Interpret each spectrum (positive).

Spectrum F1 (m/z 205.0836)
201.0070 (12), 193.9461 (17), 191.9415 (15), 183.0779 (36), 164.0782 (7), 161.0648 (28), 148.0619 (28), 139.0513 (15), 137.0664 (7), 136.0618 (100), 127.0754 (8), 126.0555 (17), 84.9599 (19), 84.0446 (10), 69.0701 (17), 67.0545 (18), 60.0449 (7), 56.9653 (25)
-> Small ions: 148.0619 C6H6N5+, 136.0618 C5H6N5+, 127.0754 C7H11O2+, 126.0555 C6H8NO2+, 84.0446 C4H6NO+, 69.0701 C5H9+, 67.0545 C5H7+, 60.0449 C2H6NO+. tR 153 s.

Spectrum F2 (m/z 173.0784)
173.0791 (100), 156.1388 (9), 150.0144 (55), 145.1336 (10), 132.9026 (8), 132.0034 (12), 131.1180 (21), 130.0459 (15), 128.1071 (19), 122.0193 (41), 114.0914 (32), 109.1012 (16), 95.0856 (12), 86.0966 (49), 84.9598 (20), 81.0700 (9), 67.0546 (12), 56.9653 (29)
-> No annotation. tR 153 s.

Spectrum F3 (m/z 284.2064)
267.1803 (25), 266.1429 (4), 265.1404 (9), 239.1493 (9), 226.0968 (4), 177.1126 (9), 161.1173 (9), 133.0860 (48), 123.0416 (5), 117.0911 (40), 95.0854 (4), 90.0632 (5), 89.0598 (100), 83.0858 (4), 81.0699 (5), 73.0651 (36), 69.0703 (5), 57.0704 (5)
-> Tentatively 3,6,9,12,15-Pentaoxaheptadecan-1-ol, CCOCCOCCOCCOCCOCCO (C12H26O6, [M+NH4]+). (p = 0.60). tR 153 s.
Assigned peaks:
  57.0704 = C4H9+
  69.0703 = C5H9+
  73.0651 = C4H9O+
  81.0699 = C6H9+
  83.0858 = C6H11+
  89.0598 = C4H9O2+
  95.0854 = C7H11+
  117.0911 = C6H13O2+
  239.1493 = C10H23O6+ (loss of C2H7N)
  267.1803 = C12H27O6+ (loss of NH3)
Possible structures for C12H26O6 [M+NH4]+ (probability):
  3,6,9,12,15-Pentaoxaheptadecan-1-ol, CCOCCOCCOCCOCCOCCO, p=60%
  something else, p=40%

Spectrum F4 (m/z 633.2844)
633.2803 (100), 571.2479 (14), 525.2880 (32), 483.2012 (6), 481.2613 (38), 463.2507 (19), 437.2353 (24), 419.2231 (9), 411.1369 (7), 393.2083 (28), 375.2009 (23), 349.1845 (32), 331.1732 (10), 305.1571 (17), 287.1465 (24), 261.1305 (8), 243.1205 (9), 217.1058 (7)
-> Ranked ion formulas (unconfirmed): C32H45N2O9S+ 0.25. tR 153 s.

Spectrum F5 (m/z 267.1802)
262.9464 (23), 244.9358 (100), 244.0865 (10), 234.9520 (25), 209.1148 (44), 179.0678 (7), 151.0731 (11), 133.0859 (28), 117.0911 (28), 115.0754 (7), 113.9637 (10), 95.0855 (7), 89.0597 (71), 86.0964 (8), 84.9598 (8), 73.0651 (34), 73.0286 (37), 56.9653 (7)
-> C12H27O6+; most likely C12H26O6 as [M+H]+. No structure assigned. tR 153 s.

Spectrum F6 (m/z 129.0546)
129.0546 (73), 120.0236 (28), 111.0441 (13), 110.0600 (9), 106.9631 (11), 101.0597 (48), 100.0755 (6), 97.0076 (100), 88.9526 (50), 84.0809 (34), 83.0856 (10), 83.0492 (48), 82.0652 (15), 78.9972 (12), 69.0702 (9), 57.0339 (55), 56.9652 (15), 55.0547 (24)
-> Precursor loses H2O to 111.0441, CO to 101.0597, CH2O2 to 83.0492, C2H2O3 to 55.0547. Small ions: 111.0441 C6H7O2+, 101.0597 C5H9O2+, 83.0492 C5H7O+, 69.0702 C5H9+, 57.0339 C3H5O+, 55.0547 C4H7+. tR 155 s.

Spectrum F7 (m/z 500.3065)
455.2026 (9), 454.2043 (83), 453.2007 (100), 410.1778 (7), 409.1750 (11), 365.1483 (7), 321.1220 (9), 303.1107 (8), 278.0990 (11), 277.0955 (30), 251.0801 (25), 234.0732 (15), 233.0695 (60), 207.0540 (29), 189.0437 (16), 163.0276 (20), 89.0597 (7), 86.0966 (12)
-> Tentative composition C23H42N5O7+. This scan alone may not settle the call. Some main peaks are unassigned, so the spectrum may be mixed. tR 155 s.

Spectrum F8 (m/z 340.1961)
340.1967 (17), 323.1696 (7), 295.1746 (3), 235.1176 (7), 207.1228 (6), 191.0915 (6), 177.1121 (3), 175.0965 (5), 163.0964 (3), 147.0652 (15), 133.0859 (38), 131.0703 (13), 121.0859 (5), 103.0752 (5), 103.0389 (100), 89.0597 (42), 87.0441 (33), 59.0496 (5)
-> Tentatively 1,4,7,10,13,16,19-heptaoxacyclohenicosan-2-one, O=C1COCCOCCOCCOCCOCCOCCO1 (C14H26O8, [M+NH4]+). (p = 0.64). tR 155 s.
Assigned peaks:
  59.0496 = C3H7O+
  87.0441 = C4H7O2+
  89.0597 = C4H9O2+
  103.0389 = C4H7O3+
  103.0752 = C5H11O2+
  121.0859 = C5H13O3+
  131.0703 = C6H11O3+
  147.0652 = C6H11O4+
  175.0965 = C8H15O4+
  191.0915 = C8H15O5+
  207.1228 = C9H19O5+
  235.1176 = C10H19O6+
  323.1696 = C14H27O8+ (loss of NH3)
  340.1967 = C14H30NO8+ (precursor)
Possible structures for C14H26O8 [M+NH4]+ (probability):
  1,4,7,10,13,16,19-heptaoxacyclohenicosan-2-one, O=C1COCCOCCOCCOCCOCCOCCO1, p=64%
  something else, p=36%

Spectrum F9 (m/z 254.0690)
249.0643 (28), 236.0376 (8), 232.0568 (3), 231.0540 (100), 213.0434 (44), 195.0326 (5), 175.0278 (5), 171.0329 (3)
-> Likely metal adduct ion. (p = 0.73). tR 158 s.

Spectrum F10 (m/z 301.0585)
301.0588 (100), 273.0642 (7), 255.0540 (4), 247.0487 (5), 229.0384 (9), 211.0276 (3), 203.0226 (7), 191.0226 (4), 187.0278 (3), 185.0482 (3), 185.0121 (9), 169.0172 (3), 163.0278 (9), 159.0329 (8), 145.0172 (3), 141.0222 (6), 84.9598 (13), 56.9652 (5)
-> Likely metal adduct ion. (p = 0.79). tR 159 s.

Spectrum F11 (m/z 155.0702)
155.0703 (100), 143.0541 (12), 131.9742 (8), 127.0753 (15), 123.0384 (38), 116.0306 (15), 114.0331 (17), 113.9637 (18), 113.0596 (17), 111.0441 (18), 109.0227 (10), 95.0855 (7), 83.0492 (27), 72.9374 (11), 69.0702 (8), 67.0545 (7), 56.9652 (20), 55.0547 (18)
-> Composition C8H11O3+; not identified further. Possibly formed in the source. tR 159 s.

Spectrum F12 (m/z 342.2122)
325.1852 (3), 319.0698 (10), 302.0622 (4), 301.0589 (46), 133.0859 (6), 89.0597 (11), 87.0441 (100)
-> C14H32NO8+; most likely C14H28O8 as [M+NH4]+. No structure assigned. This scan alone may not settle the call. (p = 0.92). tR 159 s.
Assigned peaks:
  87.0441 = C4H7O2+
  89.0597 = C4H9O2+

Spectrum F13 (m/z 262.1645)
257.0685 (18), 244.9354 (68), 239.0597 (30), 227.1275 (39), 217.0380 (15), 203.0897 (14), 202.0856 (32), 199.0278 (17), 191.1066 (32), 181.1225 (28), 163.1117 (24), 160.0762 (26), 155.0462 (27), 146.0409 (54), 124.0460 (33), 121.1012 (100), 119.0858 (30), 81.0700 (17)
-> Tentative composition C12H24NO5+. tR 160 s.

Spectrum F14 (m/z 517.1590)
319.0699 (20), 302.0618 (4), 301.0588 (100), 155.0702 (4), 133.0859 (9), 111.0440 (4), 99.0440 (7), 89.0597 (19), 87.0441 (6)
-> Small ions: 99.0440 C5H7O2+, 89.0597 C4H9O2+, 87.0441 C4H7O2+. tR 160 s.

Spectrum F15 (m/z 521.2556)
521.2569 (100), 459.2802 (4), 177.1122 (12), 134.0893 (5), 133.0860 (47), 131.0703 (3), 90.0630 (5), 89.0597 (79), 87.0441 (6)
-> Tentative composition C22H42NaO12+. This ion alone may not settle the call. (p = 0.73). tR 163 s.
Assigned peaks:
  87.0441 = C4H7O2+
  89.0597 = C4H9O2+
  177.1122 = C8H17O4+
  521.2569 = C22H42NaO12+ (precursor)

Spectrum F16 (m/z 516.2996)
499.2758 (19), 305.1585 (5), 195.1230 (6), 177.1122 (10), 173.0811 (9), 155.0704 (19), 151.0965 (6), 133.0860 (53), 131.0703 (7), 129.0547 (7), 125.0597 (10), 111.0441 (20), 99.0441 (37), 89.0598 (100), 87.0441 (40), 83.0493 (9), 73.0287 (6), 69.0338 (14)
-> Tentative composition C22H46NO12+. (p = 0.69). tR 164 s.
Assigned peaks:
  69.0338 = C4H5O+
  73.0287 = C3H5O2+
  83.0493 = C5H7O+
  87.0441 = C4H7O2+
  89.0598 = C4H9O2+
  99.0441 = C5H7O2+
  111.0441 = C6H7O2+
  125.0597 = C7H9O2+
  129.0547 = C6H9O3+
  131.0703 = C6H11O3+
  151.0965 = C6H15O4+
  155.0704 = C8H11O3+
  173.0811 = C8H13O4+
  177.1122 = C8H17O4+
  195.1230 = C8H19O5+
  499.2758 = C22H43O12+ (loss of NH3)
Possible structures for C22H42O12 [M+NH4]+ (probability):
  OCCOCCOCCOCCOC1COC2C(OCCOCCOCCOCCO)COC12, p=28%
  O=C(CCCCC(=O)OCCOCCOCCOCCO)OCCOCCOCCOCCO, p=6%
  OCCOCCOCCOCCOCCOC1COC2C(OCCOCCOCCO)COC12 (in silico), p=3%
  something else, p=63%

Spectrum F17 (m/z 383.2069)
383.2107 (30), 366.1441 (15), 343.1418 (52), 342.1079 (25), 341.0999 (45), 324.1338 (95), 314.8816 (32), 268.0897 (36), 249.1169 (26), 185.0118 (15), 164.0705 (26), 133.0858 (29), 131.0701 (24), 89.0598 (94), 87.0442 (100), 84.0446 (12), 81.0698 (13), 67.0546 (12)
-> Precursor loses C3H9N to 324.1338. Small ions: 131.0701 C6H11O3+, 89.0598 C4H9O2+, 87.0442 C4H7O2+, 84.0446 C4H6NO+, 81.0698 C6H9+, 67.0546 C5H7+. tR 164 s.

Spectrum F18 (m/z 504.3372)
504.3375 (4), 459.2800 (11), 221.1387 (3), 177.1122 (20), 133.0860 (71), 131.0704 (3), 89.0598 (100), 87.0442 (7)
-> Tentatively CCOCCOCCOCCOCCOCCOCCOCCOCCOCCOCCO (C22H46O11, [M+NH4]+). (p = 0.64). tR 165 s.
Assigned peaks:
  87.0442 = C4H7O2+
  89.0598 = C4H9O2+
  177.1122 = C8H17O4+
  459.2800 = C20H43O11+ (loss of C2H7N)
  504.3375 = C22H50NO11+ (precursor)
Possible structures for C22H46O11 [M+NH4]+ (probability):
  CCOCCOCCOCCOCCOCCOCCOCCOCCOCCOCCO, p=64%
  OCCOCCOCCOCCOCCCCOCCOCCOCCOCCOCCO, p=3%
  something else, p=33%

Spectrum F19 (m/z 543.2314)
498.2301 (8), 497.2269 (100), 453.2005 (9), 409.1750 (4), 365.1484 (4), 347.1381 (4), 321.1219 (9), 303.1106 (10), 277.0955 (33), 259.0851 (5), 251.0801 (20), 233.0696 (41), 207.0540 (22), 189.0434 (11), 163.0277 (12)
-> Tentative composition C26H36N2NaO9+. This ion alone may not settle the call. (p = 0.68). tR 165 s.
Assigned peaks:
  251.0801 = C13H12N2NaO2+
  259.0851 = C15H12N2NaO+
  277.0955 = C15H14N2NaO2+
  303.1106 = C17H16N2NaO2+
  321.1219 = C17H18N2NaO3+
  497.2269 = C25H34N2NaO7+ (loss of CH2O2)

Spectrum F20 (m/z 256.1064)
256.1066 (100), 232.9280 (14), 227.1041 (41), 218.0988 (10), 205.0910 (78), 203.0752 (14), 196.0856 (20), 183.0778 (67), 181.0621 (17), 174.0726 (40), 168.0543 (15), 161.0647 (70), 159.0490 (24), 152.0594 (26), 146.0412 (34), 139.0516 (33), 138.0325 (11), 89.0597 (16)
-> Precursor loses C2H4O2 to 196.0856. Small ions: 89.0597 C4H9O2+. tR 165 s.

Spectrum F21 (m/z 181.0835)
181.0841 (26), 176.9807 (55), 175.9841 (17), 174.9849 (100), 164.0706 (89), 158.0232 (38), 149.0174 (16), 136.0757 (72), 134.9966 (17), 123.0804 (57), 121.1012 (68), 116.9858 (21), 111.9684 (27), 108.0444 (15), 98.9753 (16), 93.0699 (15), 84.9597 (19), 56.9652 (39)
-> Tentative composition C8H14NaO3+. This ion alone may not settle the call. Some main peaks are unassigned, so the spectrum may be mixed. tR 167 s.

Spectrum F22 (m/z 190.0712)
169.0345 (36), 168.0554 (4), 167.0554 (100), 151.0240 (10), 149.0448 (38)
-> Likely siloxane background ion. (p = 0.95). tR 169 s.

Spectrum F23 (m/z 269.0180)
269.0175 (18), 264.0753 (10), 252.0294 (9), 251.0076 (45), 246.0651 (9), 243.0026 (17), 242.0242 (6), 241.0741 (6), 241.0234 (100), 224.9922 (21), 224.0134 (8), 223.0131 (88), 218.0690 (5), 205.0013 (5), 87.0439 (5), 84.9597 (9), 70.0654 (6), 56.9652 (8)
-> Likely metal adduct ion. (p = 0.65). tR 170 s.

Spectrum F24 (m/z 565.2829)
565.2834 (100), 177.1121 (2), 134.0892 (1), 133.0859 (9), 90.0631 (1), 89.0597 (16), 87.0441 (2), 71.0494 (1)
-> C24H46NaO13+; most likely C24H46O13 as [M+Na]+. No structure assigned. This ion alone may not settle the call. (p = 0.81). tR 170 s.
Assigned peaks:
  71.0494 = C4H7O+
  87.0441 = C4H7O2+
  89.0597 = C4H9O2+
  177.1121 = C8H17O4+
  565.2834 = C24H46NaO13+ (precursor)

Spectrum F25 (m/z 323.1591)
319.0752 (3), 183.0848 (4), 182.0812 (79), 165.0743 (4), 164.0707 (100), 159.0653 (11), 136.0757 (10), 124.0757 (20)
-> Tentative composition C16H23N2O5+. (p = 0.51). tR 171 s.
Assigned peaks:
  124.0757 = C7H10NO+
  136.0757 = C8H10NO+
  159.0653 = C7H11O4+
  164.0707 = C9H10NO2+
  182.0812 = C9H12NO3+

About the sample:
Organism or sample type: Homo sapiens
MS platform: Q Exactive
Study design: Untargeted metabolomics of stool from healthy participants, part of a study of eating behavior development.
Material: stool
Clinical group: healthy
Method: C18 RP-UHPLC, Q Exactive, positive mode
Extract: ethanol-water (9:1)
Project: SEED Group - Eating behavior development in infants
Keywords: Metabolomics
Repository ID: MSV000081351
